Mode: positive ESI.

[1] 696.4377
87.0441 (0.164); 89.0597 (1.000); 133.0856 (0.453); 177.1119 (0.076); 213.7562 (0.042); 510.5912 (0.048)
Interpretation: Likely HO-PEG15-OH, OCCOCCOCCOCCOCCOCCOCCOCCOCCOCCOCCOCCOCCOCCOCCO (C30H62O16, [M+NH4]+). (p = 0.88). Retention time: 191 s.
Ranked candidates for C30H62O16 [M+NH4]+: HO-PEG15-OH, OCCOCCOCCOCCOCCOCCOCCOCCOCCOCCOCCOCCOCCOCCOCCO: 88% | something else: 12%
Fragment ions: 87.0441 C4H7O2+ | 89.0597 C4H9O2+ (*CCOCCO) | 133.0856 C6H13O3+ (*CCOCCOCCO) | 177.1119 C8H17O4+ (*CCOCCOCCOCCO)

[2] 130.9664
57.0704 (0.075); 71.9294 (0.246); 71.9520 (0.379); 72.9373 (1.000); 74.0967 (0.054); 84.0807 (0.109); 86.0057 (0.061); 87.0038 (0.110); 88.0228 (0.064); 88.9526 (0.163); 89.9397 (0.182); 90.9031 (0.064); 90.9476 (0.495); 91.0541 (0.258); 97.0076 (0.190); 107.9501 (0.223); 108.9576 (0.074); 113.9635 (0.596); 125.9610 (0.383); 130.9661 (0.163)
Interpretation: Likely inorganic or metal-containing ion. (p = 0.80). Retention time: 174 s.

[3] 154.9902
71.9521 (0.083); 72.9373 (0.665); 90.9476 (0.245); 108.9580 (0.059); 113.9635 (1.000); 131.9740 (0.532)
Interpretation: Likely inorganic or metal-containing ion. (p = 0.80). Retention time: 168 s.

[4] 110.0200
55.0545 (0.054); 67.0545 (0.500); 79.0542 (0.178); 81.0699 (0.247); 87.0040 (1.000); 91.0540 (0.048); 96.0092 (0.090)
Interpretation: Formula: undetermined. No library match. Retention time: 183 s.

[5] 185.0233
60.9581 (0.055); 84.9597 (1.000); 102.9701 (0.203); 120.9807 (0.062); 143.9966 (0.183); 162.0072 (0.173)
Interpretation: Likely calcium adduct ion: CaC5H9N2O3+. (p = 0.93). Retention time: 211 s.

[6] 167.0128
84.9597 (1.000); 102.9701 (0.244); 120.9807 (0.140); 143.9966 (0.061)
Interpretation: Likely inorganic or metal-containing ion. (p = 0.80). Retention time: 185 s.

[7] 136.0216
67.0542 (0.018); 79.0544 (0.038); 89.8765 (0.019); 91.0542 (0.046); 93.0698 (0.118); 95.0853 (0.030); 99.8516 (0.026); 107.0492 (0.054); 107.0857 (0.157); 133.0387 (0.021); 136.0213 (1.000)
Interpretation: Best ion formula, uncertain: C7H6NS+. Retention time: 199 s.

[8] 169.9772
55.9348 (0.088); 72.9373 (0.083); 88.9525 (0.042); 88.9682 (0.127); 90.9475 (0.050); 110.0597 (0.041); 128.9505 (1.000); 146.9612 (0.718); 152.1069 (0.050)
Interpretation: Likely inorganic or metal-containing ion. (p = 0.80). Retention time: 170 s.

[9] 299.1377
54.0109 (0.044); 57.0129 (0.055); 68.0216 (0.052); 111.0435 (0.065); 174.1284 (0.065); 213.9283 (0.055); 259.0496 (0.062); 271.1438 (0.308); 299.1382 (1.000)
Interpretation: C17H19N2O3+; most likely C17H18N2O3 as [M+H]+. No structure assigned. This scan alone may not settle the call. (p = 0.70). Retention time: 206 s.
Ranked candidates for C17H18N2O3 [M+H]+: COC(=O)C1CCC2CCC(c3ccc(C#N)cc3)C(=O)N21: 10% | COC(=O)Cc1ccc(-n2nc(C)c3c2CCCC3=O)cc1: 6% | methyl 1-(8-formylquinolin-7-yl)piperidine-2-carboxylate, COC(=O)C1CCCCN1c1ccc2cccnc2c1C=O: 4% | COC(=O)C(C)NC(=O)c1cc(C2CC2)nc2ccccc12: 4% | something else: 76%
Fragment ions: 111.0435 C6H7O2+ | 174.1284 C12H16N+ | 271.1438 C16H19N2O2+ (CO lost) | 299.1382 precursor

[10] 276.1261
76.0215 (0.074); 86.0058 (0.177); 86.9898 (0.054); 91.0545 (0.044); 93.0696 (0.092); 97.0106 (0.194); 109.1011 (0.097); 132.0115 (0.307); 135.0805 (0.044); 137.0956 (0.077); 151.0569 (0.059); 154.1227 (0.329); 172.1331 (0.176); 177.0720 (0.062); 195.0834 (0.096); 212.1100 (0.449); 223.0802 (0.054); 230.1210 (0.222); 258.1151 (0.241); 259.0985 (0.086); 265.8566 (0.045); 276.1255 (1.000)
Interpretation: Tentatively 2-(7-carboxyheptyl)-1,3-thiazolidine-4-carboxylic acid, O=C(O)CCCCCCCC1NC(C(=O)O)CS1 (C12H21NO4S, [M+H]+). (p = 0.54). Retention time: 169 s.
Ranked candidates for C12H21NO4S [M+H]+: 2-(7-carboxyheptyl)-1,3-thiazolidine-4-carboxylic acid, O=C(O)CCCCCCCC1NC(C(=O)O)CS1: 54% | something else: 46%
Fragment ions: 76.0215 C2H6NS+ | 86.0058 C3H4NS+ | 86.9898 C3H3OS+ | 91.0545 C7H7+ | 93.0696 C7H9+ | 97.0106 C5H5S+ | 109.1011 C8H13+ | 132.0115 C4H6NO2S+ | 135.0805 C9H11O+ | 137.0956 C9H13O+ | 151.0569 C9H11S+ | 154.1227 C9H16NO+ | 172.1331 C9H18NO2+ | 195.0834 C11H15OS+ (CH7NO3 lost) | 212.1100 C11H18NOS+ (CH2O2 + H2O lost) | 230.1210 C11H20NO2S+ (CH2O2 lost) | 258.1151 C12H20NO3S+ (H2O lost) | 276.1255 precursor

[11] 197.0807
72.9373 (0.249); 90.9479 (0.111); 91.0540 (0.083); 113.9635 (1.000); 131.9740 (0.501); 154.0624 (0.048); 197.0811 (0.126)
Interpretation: C10H13O4+; most likely C10H12O4 as [M+H]+. No structure assigned. Some main peaks are unassigned, so the spectrum may be mixed. Retention time: 199 s.

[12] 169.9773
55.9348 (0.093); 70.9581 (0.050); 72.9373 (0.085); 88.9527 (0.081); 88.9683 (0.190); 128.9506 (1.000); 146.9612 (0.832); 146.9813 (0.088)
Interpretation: Likely inorganic or metal-containing ion. (p = 0.80). Retention time: 208 s.

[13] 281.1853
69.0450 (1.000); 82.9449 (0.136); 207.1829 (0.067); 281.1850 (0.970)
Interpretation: C15H25N2O3+; most likely C15H24N2O3 as [M+H]+. No structure assigned. This scan alone may not settle the call. (p = 0.76). Retention time: 170 s.
Fragment ions: 69.0450 C3H5N2+ | 281.1850 precursor

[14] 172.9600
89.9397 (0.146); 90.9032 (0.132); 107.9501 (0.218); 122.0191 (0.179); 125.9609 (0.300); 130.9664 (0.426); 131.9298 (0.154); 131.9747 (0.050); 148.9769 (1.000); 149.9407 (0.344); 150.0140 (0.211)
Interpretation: Likely inorganic or metal-containing ion. (p = 0.80). Retention time: 172 s.

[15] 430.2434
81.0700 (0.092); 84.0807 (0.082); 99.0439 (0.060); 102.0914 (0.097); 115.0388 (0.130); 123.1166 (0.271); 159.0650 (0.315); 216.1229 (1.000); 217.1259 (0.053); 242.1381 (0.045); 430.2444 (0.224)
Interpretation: Likely COC(=O)CCC(=O)OCCN1C(C)(C)CC(OC(=O)CCC(=O)OC)CC1(C)C (C21H35NO8, [M+H]+). (p = 0.78). Retention time: 186 s.
Ranked candidates for C21H35NO8 [M+H]+: COC(=O)CCC(=O)OCCN1C(C)(C)CC(OC(=O)CCC(=O)OC)CC1(C)C: 78% | something else: 22%
Fragment ions: 81.0700 C6H9+ | 84.0807 C5H10N+ tetrahydropyridinium (piperidine type) | 99.0439 C5H7O2+ | 102.0914 C5H12NO+ | 115.0388 C5H7O3+ (*C(=O)CCC(=O)OC) | 123.1166 C9H15+ | 159.0650 C7H11O4+ (*CCOC(=O)CCC(=O)OC) | 216.1229 C10H18NO4+ | 242.1381 C12H20NO4+ | 430.2444 precursor

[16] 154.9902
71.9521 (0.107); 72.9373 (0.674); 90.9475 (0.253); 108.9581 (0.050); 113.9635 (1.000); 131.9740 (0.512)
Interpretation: Likely inorganic or metal-containing ion. (p = 0.80). Retention time: 199 s.

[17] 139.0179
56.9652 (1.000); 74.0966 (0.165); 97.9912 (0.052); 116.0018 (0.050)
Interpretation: Likely inorganic or metal-containing ion. (p = 0.80). Retention time: 209 s.

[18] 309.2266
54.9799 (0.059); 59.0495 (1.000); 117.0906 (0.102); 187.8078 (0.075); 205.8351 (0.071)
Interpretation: Tentatively PPG (5), CC(O)COC(C)COC(C)COC(C)COC(C)CO or a related isomer (C15H32O6, [M+H]+). (p = 0.51). Retention time: 206 s.
Ranked candidates for C15H32O6 [M+H]+: PPG (5), CC(O)COC(C)COC(C)COC(C)COC(C)CO: 23% | something else: 77%
Fragment ions: 59.0495 C3H7O+ | 117.0906 C6H13O2+

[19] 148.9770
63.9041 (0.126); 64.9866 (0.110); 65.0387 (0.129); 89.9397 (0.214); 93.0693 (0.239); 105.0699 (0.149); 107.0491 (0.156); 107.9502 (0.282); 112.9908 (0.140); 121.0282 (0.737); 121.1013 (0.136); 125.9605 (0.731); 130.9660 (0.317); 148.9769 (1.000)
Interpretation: Likely inorganic or metal-containing ion. (p = 0.80). Retention time: 173 s.

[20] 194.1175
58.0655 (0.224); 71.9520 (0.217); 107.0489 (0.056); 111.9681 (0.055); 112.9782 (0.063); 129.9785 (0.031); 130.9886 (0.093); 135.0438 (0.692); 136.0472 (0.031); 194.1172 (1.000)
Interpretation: C11H16NO2+; most likely C11H16NO2 as [M]+. No structure assigned. (p = 0.81). Retention time: 190 s.
Ranked candidates for C11H16NO2 [M]+: (4-carboxyphenyl)methyl-trimethylazanium, C[N+](C)(C)Cc1ccc(C(=O)O)cc1: 48% | (3-carboxyphenyl)methyl-trimethylazanium, C[N+](C)(C)Cc1cccc(C(=O)O)c1: 3% | something else: 49%
Fragment ions: 58.0655 C3H8N+ | 107.0489 C7H7O+ (C4H9NO lost) | 135.0438 C8H7O2+ (C3H9N lost) | 194.1172 precursor

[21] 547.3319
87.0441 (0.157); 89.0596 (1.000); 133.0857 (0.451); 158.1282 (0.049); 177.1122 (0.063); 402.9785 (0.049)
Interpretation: Likely dodecaethylene glycol, OCCOCCOCCOCCOCCOCCOCCOCCOCCOCCOCCOCCO (C24H50O13, [M+H]+). Likely class: Organooxygen compounds. (p = 0.83). Retention time: 177 s.
Ranked candidates for C24H50O13 [M+H]+: dodecaethylene glycol, OCCOCCOCCOCCOCCOCCOCCOCCOCCOCCOCCOCCO: 83% | something else: 17%
Fragment ions: 87.0441 C4H7O2+ | 89.0596 C4H9O2+ (*CCOCCO) | 133.0857 C6H13O3+ (*CCOCCOCCO) | 177.1122 C8H17O4+ (*CCOCCOCCOCCO)

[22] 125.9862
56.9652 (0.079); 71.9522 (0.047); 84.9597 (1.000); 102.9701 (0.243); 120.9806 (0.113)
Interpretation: Likely calcium adduct ion: CaC3H4NO2+. (p = 0.65). Retention time: 179 s.

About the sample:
Species: Homo sapiens
Acquired on: Q Exactive
Preparation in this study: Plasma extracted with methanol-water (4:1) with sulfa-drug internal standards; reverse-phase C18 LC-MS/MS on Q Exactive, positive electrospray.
This injection: clinical group: sleep deprivation; method: C18 positive mode Q Exactive; material: blood plasma; time: Visit1; sampling clock time: 23:15; extract: methanol-water (4:1)
Project: ONR Primary - Human-Plasma
Tags: GNPS, metabolomics, sleep, humans
